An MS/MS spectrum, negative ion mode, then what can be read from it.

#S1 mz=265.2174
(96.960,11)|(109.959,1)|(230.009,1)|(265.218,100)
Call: Ion formula probably C17H29O2-. CE 27.5.

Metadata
Study organism: Astragalus membranaceus
Instrument: Q Exactive
Title: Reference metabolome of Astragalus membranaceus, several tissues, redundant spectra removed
